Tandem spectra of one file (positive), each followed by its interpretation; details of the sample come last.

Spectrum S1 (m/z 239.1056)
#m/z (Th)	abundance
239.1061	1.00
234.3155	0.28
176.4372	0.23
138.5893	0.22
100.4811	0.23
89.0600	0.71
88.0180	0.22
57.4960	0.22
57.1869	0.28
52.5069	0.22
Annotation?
Ion formula C8H19N2O4S+; adduct and structure open. This scan alone may not settle the call. The spectrum may be mixed. Eluted at 678 s. CE 50.

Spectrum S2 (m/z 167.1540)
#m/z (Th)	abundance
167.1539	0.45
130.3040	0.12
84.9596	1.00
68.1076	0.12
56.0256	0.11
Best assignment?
Reads as inorganic or metal-containing ion. This scan alone may not settle the call. (p = 0.78) The spectrum may be mixed. Eluted at 679 s. CE 50.

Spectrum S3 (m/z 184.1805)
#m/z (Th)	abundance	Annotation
171.8285	0.36
165.5227	0.39
98.4053	0.43
96.0814	0.69	C6H10N+ (C4H12N2 lost)
72.0808	1.00	C4H10N+ (C6H12N2 lost)
52.4077	0.40
Identity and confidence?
Ion C10H22N3+, likely [M+H]+ of C10H21N3; structure open. (p = 0.78). Eluted at 677 s. CE 50.

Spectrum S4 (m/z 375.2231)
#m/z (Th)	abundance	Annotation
113.3660	0.55
102.5736	0.51
86.0965	0.73	C5H12N+
84.0806	1.00	C5H10N+
58.6502	0.60
Annotation?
Tentative composition C16H31N4O6+. (p = 0.54) The spectrum may be mixed. Eluted at 678 s. CE 50.
Possible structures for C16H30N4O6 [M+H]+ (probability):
Lys-Asp-Ile, CCC(C)C(NC(=O)C(CC(=O)O)NC(=O)C(N)CCCCN)C(=O)O, p=0.08
leucylaspartyllysine, CC(C)CC(N)C(=O)NC(CC(=O)O)C(=O)NC(CCCCN)C(=O)O, p=0.07
aspartylleucyllysine, CC(C)CC(NC(=O)C(N)CC(=O)O)C(=O)NC(CCCCN)C(=O)O, p=0.04
isoleucylaspartyllysine, CCC(C)C(N)C(=O)NC(CC(=O)O)C(=O)NC(CCCCN)C(=O)O, p=0.04
Lys-Leu-Asp, CC(C)CC(NC(=O)C(N)CCCCN)C(=O)NC(CC(=O)O)C(=O)O, p=0.04
something else, p=0.73

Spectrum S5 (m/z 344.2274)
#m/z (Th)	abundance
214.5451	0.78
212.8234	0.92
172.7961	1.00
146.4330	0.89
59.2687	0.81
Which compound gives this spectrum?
Tentative composition C14H34NO8+. This scan alone may not settle the call. Some main peaks are unassigned, so the spectrum may be mixed. Eluted at 679 s. CE 50.

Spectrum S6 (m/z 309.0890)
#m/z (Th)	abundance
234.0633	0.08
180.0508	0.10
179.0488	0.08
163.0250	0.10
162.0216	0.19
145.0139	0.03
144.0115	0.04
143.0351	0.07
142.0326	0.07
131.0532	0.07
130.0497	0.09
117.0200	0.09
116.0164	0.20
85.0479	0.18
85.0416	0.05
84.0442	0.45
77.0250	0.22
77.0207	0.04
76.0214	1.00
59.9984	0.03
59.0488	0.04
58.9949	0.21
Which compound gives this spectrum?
Low-mass fragments fit 130.0497 C5H8NO3+, 84.0442 C4H6NO+. The spectrum may be mixed. Eluted at 679 s. CE 50.

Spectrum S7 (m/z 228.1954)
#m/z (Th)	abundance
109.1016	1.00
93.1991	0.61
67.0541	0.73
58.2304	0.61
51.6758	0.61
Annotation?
Ion formula C13H26NO2+; adduct and structure open. This scan alone may not settle the call. Some main peaks are unassigned, so the spectrum may be mixed. Eluted at 677 s. CE 50.

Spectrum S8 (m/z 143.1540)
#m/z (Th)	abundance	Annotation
136.7575	0.18
100.1121	1.00	C6H14N+ (C2H5N lost)
88.5914	0.20
73.8210	0.24
72.0809	0.48	C4H10N+ (C4H9N lost)
41.1157	0.18
40.9167	0.19
Annotation?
Ion C8H19N2+, likely [M+H]+ of C8H18N2; structure open. (p = 0.84). Eluted at 678 s. CE 50.

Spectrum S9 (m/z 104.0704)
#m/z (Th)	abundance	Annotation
88.0179	0.41
60.0810	0.56	C3H10N+ (CO2 lost)
58.0652	1.00	C3H8N+ (CH2O2 lost)
Which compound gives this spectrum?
Ion C4H10NO2+, likely [M+H]+ of C4H9NO2; structure open. (p = 0.83). Eluted at 679 s. CE 50.
Possible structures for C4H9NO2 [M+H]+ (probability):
N-Ethylglycine, CCNCC(=O)O, p=0.32
Dimethylglycine, CN(C)CC(=O)O, p=0.05
3-amino-1-hydroxybutan-2-one, CC(N)C(=O)CO, p=0.03
something else, p=0.60

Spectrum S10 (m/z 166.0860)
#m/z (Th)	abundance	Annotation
125.9004	0.23
120.0810	1.00	C8H10N+ (CH2O2 lost)
92.0495	0.18	C6H6N+ (C3H6O2 lost)
59.9783	0.19
51.9156	0.19
Best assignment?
Ion C9H12NO2+, likely [M+H]+ of C9H11NO2; structure open. (p = 0.83). Eluted at 680 s. CE 50.
Possible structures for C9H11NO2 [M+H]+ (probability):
Phenylalanine, NC(Cc1ccccc1)C(=O)O, p=0.14
something else, p=0.86

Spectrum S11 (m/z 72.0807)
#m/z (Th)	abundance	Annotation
72.0807	1.00	precursor
66.6257	0.06
61.9583	0.07
55.0542	0.27	C4H7+ (NH3 lost)
50.4564	0.06
44.0495	0.15	C2H6N+ (C2H4 lost)
Identity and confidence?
Ion C4H10N+, likely [M+H]+ of C4H9N; structure open. (p = 0.85). Eluted at 679 s. CE 50.
Possible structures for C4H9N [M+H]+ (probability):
Pyrrolidine, C1CCNC1, p=0.18
something else, p=0.82

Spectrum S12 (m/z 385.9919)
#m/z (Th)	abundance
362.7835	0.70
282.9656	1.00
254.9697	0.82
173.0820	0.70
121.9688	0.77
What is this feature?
Reads as inorganic or metal-containing ion. (p = 0.65). Eluted at 680 s. CE 50.

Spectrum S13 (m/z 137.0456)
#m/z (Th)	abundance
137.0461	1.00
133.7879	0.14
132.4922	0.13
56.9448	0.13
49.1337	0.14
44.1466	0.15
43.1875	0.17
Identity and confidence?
Ion formula C5H5N4O+; adduct and structure open. This scan alone may not settle the call. Eluted at 679 s. CE 50.

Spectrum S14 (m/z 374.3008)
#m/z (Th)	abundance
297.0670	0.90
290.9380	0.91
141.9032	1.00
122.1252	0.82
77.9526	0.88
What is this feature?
Tentative composition C19H40N3O4+. This scan alone may not settle the call. Some main peaks are unassigned, so the spectrum may be mixed. The spectrum may be mixed. Eluted at 680 s. CE 50.

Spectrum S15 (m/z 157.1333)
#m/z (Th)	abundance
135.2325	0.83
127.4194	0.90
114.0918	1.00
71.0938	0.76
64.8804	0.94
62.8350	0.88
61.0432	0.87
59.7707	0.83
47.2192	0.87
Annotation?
Ion C8H17N2O+, likely [M+H]+ of C8H16N2O; structure open. Some main peaks are unassigned, so the spectrum may be mixed. Eluted at 678 s. CE 50.

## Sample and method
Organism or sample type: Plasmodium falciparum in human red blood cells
Instrument: Thermo Orbitrap Exploris 240
Time: 12 h
Strain: PfD7-GFP
Treatment: vehicle (DMSO)
Health: infected
Material: red blood cells
This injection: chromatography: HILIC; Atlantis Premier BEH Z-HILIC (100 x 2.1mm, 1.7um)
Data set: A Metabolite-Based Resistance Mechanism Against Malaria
